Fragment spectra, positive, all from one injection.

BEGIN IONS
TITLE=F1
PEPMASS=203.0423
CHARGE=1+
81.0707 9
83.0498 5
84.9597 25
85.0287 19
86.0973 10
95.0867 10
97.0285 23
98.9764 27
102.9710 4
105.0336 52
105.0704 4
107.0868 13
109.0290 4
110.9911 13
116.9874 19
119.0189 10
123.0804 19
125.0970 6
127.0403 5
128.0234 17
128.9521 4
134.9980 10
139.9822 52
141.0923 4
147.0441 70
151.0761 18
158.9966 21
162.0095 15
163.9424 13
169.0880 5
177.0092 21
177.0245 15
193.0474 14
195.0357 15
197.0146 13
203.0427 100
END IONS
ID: The ion is C8H8N2NaO3+. Another ion of the same compound would help confirm this. Some main peaks are unassigned, so the spectrum may be mixed. Eluted at 1.8 min.

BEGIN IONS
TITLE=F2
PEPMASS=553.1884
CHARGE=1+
85.0285 9 C4H5O2+
97.0293 3
110.0611 3
123.0455 4
127.0405 4
138.0559 2
145.0498 5 C6H9O4+
166.0500 80 C8H8NO3+
167.0536 8
194.0449 100 C9H8NO4+
195.0484 11
212.0554 44 C9H10NO5+
213.0621 6
325.0885 7 C10H17N2O10+
327.1450 2
329.1569 9 C11H25N2O9+
553.1891 32 precursor
END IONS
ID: [M+NH4]+ of C21H29NO15; a weak lead is DIBOA dihexose, COc1ccc2c(c1)OC(OC1OC(CO)C(O)C(OC3OC(CO)C(O)C(O)C3O)C1O)C(=O)N2O or something close to it. Likely class: Benzoxazines. Estimated probability 0.53. Eluted at 1.8 min.
Structure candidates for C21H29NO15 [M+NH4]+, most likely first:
  DIBOA dihexose, COc1ccc2c(c1)OC(OC1OC(CO)C(O)C(OC3OC(CO)C(O)C(O)C3O)C1O)C(=O)N2O: 26%
  COc1ccc2c(c1)OC(OC1OC(CO)C(O)C(O)C1O)C(=O)N2OC1OC(CO)C(O)C(O)C1O: 13%
  COc1ccc2c(c1)OC(OC1OC(COC3OC(CO)C(O)C(O)C3O)C(O)C(O)C1O)C(=O)N2O (in silico): 5%
  COc1ccc2c(c1)OC(OC1OC(CO)C(OC3OC(CO)C(O)C(O)C3O)C(O)C1O)C(=O)N2O (in silico): 3%
  DIMBOA + O-Hex-Hex, COc1ccc2c(c1)OC(OC1OC(CO)C(O)C(O)C1OC1OC(CO)C(O)C(O)C1O)C(=O)N2O (in silico): 3%
  none of these: 50%

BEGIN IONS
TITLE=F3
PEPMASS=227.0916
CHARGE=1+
85.0292 4 C4H5O2+ loss of C7H10O3
95.0493 9 C6H7O+ loss of C5H8O4
98.9762 5
105.0335 8 C7H5O+ loss of C4H10O4
110.0601 33
111.0647 6
116.9871 4
122.0616 7
123.0442 17 C7H7O2+ loss of C4H8O3
128.9521 4
138.0550 63
139.0586 13
140.0468 53 C7H8O3+•
155.0703 88 C8H11O3+ loss of C3H4O2
156.0739 8
158.9987 6
163.9407 10
166.0500 83
167.0556 20
167.0725 9
170.0813 23
171.0671 4
177.0092 5
181.0493 100 C9H9O4+ loss of C2H6O
181.0882 5
181.9508 7
182.0536 11
182.1204 4
186.9590 5
192.0681 5
194.0476 6
196.0700 4
209.0810 35 C11H13O4+ loss of H2O
210.0251 4
210.0872 4
227.0918 26 precursor
END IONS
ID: [M+H]+ of C11H14O5; a weak lead is COc1cc(C(=O)CCO)cc(OC)c1O or something close to it. Estimated probability 0.51. Eluted at 1.8 min.
Structure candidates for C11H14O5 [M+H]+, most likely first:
  COc1cc(C(=O)CCO)cc(OC)c1O: 38%
  none of these: 62%

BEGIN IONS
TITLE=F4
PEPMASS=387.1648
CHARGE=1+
86.0966 6
89.0598 11 C4H9O2+
133.0860 8 C6H13O3+
140.0469 4
155.0704 17 C8H11O3+
177.1118 3
181.0495 10 C9H9O4+
207.0647 3
209.0808 4 C11H13O4+ loss of C5H15NaO5
225.1099 100 C10H18NaO4+ loss of C6H10O5
226.1135 15
227.0915 24 C11H15O5+ loss of C5H13NaO4
227.1255 10 C10H20NaO4+ loss of C6H8O5
371.2282 3
387.1633 38 precursor
END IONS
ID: Ion formula probably C16H28NaO9+. A better scan would help confirm this. Estimated probability 0.56. Eluted at 1.9 min.

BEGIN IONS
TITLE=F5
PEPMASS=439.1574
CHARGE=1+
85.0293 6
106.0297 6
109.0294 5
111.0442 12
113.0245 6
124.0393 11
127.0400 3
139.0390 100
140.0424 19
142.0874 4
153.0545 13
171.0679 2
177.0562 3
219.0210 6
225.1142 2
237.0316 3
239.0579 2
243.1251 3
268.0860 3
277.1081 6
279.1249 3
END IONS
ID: Small ions: 139.0390 C7H7O3+, 124.0393 C6H6NO2+, 111.0442 C6H7O2+. Eluted at 1.9 min.

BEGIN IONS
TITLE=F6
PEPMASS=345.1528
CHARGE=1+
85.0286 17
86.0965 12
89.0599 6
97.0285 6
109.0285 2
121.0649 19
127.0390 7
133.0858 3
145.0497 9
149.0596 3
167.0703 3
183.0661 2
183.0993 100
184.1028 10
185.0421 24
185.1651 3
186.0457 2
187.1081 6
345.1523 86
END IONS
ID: Neutral losses: C6H10O5 to 183.0993. Small ions: 127.0390 C6H7O3+, 121.0649 C8H9O+, 97.0285 C5H5O2+, 89.0599 C4H9O2+, 86.0965 C5H12N+, 85.0286 C4H5O2+. Eluted at 1.9 min.

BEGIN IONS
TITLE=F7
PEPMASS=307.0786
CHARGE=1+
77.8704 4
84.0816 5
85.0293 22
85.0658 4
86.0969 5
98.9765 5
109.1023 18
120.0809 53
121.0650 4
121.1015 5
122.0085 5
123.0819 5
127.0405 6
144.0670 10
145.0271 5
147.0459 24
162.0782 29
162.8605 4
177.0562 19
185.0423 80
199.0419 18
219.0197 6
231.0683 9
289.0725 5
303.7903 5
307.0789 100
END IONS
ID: Small ions: 121.1015 C9H13+, 120.0809 C8H10N+, 86.0969 C5H12N+, 85.0293 C4H5O2+, 84.0816 C5H10N+. Eluted at 1.9 min.

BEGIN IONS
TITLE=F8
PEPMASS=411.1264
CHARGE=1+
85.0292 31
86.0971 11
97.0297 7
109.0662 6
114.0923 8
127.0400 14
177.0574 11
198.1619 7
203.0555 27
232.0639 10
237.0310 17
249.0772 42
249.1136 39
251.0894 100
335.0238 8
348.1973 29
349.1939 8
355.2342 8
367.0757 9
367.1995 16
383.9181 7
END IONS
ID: Small ions: 86.0971 C5H12N+, 85.0292 C4H5O2+. Eluted at 1.9 min.

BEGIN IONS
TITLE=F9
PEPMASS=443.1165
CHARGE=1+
85.0286 3 C4H5O2+
95.0105 5 C3H4NaO2+
96.0183 9
97.0272 6
111.0053 5 C3H4NaO3+
113.0210 12 C3H6NaO3+
114.0290 4
125.0211 9 C4H6NaO3+
127.0369 9 C4H8NaO3+
128.0444 10
141.0522 6 C5H10NaO3+
156.0393 4
157.0473 12 C5H10NaO4+
158.0552 11
161.0210 37 C7H6NaO3+
162.0281 6 C7H7NaO3+•
168.0396 4
169.0472 11 C6H10NaO4+
177.0160 10 C7H6NaO4+
184.0343 8
185.0421 21 C6H10NaO5+
186.0499 30
192.0393 5 C8H9NaO4+•
193.0472 37 C8H10NaO4+
194.0505 4
201.0369 23 C6H10NaO6+
218.0399 7
243.0477 8 C8H12NaO7+
257.0629 4 C9H14NaO7+ loss of C8H10O5
274.0656 16
281.0634 4 C11H14NaO7+ loss of C6H10O5
324.0815 10 C13H17NaO8+•
355.1001 11 C14H20NaO9+ loss of C3H4O3
412.0978 25 C16H21NaO11+•
413.1037 10
443.1161 100 precursor
END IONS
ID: C17H24NaO12+; most likely C17H24O12 as [M+Na]+. No structure assigned. Estimated probability 0.81. Eluted at 1.9 min.

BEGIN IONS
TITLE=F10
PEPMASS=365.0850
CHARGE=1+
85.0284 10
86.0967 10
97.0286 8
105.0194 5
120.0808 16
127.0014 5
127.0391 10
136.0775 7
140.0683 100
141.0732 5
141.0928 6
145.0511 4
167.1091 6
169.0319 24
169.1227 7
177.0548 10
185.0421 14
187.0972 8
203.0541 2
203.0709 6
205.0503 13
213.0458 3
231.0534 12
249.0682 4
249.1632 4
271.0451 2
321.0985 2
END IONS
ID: Small ions: 127.0391 C6H7O3+, 120.0808 C8H10N+, 97.0286 C5H5O2+, 86.0967 C5H12N+, 85.0284 C4H5O2+. Eluted at 1.9 min.

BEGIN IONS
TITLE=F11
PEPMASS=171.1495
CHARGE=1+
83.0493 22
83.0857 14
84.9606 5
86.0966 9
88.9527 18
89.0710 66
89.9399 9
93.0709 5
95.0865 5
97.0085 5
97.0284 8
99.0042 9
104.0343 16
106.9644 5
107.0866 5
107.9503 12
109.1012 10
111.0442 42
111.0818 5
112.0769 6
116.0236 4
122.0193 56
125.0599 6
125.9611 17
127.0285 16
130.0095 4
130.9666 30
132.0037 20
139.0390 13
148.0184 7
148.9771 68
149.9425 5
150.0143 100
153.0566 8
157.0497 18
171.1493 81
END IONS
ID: Ion formula probably C9H19N2O+. This spectrum alone may not be enough to confirm it. Some main peaks are unassigned, so the spectrum may be mixed. Eluted at 1.9 min.

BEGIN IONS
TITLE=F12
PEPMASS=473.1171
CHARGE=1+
160.0370 8 C7H7NNaO2+
185.0421 3
193.0472 10 C8H10NaO4+
216.0271 3
225.0735 14 C9H14NaO5+
248.0529 100 C10H11NNaO5+
249.0562 14
387.1261 4
END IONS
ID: Ion formula probably C20H22N2NaO10+. Estimated probability 0.57. Eluted at 1.9 min.

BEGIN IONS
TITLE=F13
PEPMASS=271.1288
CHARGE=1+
110.0601 7 C6H8NO+ loss of C6H11NO4
122.0600 4 C7H8NO+ loss of C5H11NO4
123.0443 3
138.0550 33 C7H8NO2+ loss of C5H11NO3
139.0582 3
166.0500 100 C8H8NO3+ loss of C4H11NO2
167.0536 11
194.0449 17 C9H8NO4+ loss of C3H11NO
226.0711 10 C10H12NO5+ loss of C2H7N
END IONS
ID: Ion formula probably C12H19N2O5+. Estimated probability 0.52. Eluted at 1.9 min.
Structure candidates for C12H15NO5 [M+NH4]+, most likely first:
  CCOC1Oc2cc(OC)ccc2N(OC)C1=O (in silico): 11%
  none of these: 89%

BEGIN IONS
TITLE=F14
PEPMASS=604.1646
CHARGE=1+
160.0370 3
185.0422 32 C6H10NaO5+
186.0452 2
217.0475 6 C10H10NaO4+
218.0422 5 C9H9NNaO4+
248.0529 42 C10H11NNaO5+
249.0562 6
379.1001 100 C16H20NaO9+
380.0975 70 C17H18NO9+
381.1004 9
END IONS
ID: C26H31NNaO14+; most likely C26H31NO14 as [M+Na]+. No structure assigned. Estimated probability 0.76. Eluted at 1.9 min.

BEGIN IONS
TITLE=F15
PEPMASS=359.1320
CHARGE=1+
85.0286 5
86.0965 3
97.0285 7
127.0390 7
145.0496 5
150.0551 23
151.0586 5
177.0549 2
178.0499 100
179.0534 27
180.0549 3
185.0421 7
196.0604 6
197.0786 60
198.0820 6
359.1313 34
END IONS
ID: The ion is C14H24NaO9+. Another ion of the same compound would help confirm this. Some main peaks are unassigned, so the spectrum may be mixed. Eluted at 1.9 min.

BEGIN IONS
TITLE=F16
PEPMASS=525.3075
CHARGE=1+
84.0809 10 C5H10N+
98.0965 18 C6H12N+
100.0758 12 C5H10NO+
110.0965 2
112.1121 6 C7H14N+
119.0492 6 C8H7O+
120.0572 3
129.1385 4
140.0683 19
155.1179 20 C8H15N2O+
169.1337 6 C9H17N2O+
212.1758 2
214.1914 9 C11H24N3O+
225.0913 2
229.2025 7 C11H25N4O+
238.1548 3
251.0699 18 C16H11O3+
252.0737 4
253.0863 3
254.1864 3
265.0858 23 C17H13O3+
266.0888 5
321.0948 2
322.1430 7 C20H20NO3+
348.1233 4
365.0845 38
419.1961 3
450.2376 3
464.2545 4
475.2699 4
476.2553 8 C28H34N3O4+ loss of CH7NO
477.2579 3
493.2810 100 C28H37N4O4+ loss of CH4O
494.2843 37
495.2860 5
525.3075 18 precursor
END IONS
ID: C29H41N4O5+; most likely C29H40N4O5 as [M+H]+. No structure assigned. A better scan would help confirm this. Estimated probability 0.92. Eluted at 1.9 min.
Structure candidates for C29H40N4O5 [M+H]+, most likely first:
  COc1cc(C=CC(=O)N(CCCNCCCCNCCCN)C(=O)C=Cc2ccc(O)cc2)ccc1O: 15%
  COc1cc(C=CC(=O)N2CCCCNCCCNC(c3ccc(O)cc3)CC(=O)NCCC2)ccc1O (in silico): 8%
  none of these: 77%

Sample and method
Source: Zea mays with Bacillus subtilis
Acquired on: Q-Exactive
Preparation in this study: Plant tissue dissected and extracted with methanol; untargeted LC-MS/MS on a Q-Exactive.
Treatment: Bacillus subtilis inoculation
Material: corn plant tissue
Extract: methanol
Data set: Corn-Bacillus Interaction V
Tags: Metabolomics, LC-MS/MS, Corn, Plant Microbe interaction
